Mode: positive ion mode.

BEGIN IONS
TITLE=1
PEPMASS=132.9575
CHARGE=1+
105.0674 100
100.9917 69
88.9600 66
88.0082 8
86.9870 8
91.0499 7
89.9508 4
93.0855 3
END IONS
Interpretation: Reads as inorganic or metal-containing ion. A better scan would help confirm this. It comes off at 635 s.

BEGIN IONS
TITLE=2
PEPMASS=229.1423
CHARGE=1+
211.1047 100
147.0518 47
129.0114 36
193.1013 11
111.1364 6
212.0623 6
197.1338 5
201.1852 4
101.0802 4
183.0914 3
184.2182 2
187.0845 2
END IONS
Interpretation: Best ion formula, uncertain: C12H21O4+. A better scan would help confirm this. Some main peaks are unassigned, so the spectrum may be mixed. It comes off at 633 s.

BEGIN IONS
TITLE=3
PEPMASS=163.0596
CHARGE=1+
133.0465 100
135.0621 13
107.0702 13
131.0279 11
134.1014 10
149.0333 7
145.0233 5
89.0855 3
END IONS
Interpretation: Best ion formula, uncertain: C6H11O5+. A better scan would help confirm this. It comes off at 635 s.

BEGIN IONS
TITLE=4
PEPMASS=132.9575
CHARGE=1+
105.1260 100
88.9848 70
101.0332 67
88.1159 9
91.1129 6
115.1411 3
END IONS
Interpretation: Reads as inorganic or metal-containing ion. A better scan would help confirm this. It comes off at 633 s.

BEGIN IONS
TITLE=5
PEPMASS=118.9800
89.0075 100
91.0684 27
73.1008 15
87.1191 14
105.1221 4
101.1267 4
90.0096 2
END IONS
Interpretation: Reads as inorganic or metal-containing ion. A better scan would help confirm this. It comes off at 634 s.

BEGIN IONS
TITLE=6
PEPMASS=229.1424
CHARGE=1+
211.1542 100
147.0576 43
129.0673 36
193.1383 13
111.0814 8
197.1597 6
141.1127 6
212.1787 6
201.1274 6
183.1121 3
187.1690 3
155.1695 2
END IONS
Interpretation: Best ion formula, uncertain: C12H21O4+. A better scan would help confirm this. Some main peaks are unassigned, so the spectrum may be mixed. It comes off at 635 s.

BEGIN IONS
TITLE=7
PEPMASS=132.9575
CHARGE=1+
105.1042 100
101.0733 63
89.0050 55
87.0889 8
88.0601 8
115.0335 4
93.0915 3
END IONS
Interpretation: Reads as inorganic or metal-containing ion. A better scan would help confirm this. It comes off at 634 s.

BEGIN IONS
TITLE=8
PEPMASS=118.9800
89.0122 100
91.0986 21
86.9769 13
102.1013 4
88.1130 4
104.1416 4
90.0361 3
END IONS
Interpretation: Reads as inorganic or metal-containing ion. A better scan would help confirm this. It comes off at 632 s.

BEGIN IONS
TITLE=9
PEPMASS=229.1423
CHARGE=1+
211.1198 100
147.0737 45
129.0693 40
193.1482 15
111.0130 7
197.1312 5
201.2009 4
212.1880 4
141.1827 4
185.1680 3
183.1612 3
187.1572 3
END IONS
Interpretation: Best ion formula, uncertain: C12H21O4+. A better scan would help confirm this. Some main peaks are unassigned, so the spectrum may be mixed. It comes off at 634 s.

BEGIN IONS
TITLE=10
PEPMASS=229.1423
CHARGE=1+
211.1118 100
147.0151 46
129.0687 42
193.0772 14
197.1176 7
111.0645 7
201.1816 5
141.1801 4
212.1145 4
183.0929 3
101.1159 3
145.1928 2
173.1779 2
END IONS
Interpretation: Best ion formula, uncertain: C12H21O4+. A better scan would help confirm this. Some main peaks are unassigned, so the spectrum may be mixed. It comes off at 632 s.

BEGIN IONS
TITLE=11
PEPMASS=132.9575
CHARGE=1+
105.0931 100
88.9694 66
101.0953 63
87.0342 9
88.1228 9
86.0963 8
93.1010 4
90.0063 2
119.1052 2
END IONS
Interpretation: Reads as inorganic or metal-containing ion. A better scan would help confirm this. It comes off at 632 s.

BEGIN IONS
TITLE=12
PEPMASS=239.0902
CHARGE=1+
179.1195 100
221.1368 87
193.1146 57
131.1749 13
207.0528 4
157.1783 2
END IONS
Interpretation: Best ion formula, uncertain: C12H15O5+. A better scan would help confirm this. Some main peaks are unassigned, so the spectrum may be mixed. It comes off at 631 s.

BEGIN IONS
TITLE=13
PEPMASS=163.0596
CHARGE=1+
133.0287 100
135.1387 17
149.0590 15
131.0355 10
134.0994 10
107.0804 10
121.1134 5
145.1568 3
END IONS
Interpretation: Best ion formula, uncertain: C6H11O5+. A better scan would help confirm this. Some main peaks are unassigned, so the spectrum may be mixed. It comes off at 634 s.

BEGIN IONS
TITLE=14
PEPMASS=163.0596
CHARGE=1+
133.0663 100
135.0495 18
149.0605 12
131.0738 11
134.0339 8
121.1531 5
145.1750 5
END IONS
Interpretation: Best ion formula, uncertain: C6H11O5+. A better scan would help confirm this. Some main peaks are unassigned, so the spectrum may be mixed. It comes off at 633 s.

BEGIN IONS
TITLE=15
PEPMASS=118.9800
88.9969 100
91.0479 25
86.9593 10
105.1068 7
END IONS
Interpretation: Reads as inorganic or metal-containing ion. A better scan would help confirm this. It comes off at 633 s.

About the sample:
Source: Homo sapiens
Mass spectrometer: LTQ Orbitrap Velos (Thermo Scientific)
Sample: material: maternal plasma
Title: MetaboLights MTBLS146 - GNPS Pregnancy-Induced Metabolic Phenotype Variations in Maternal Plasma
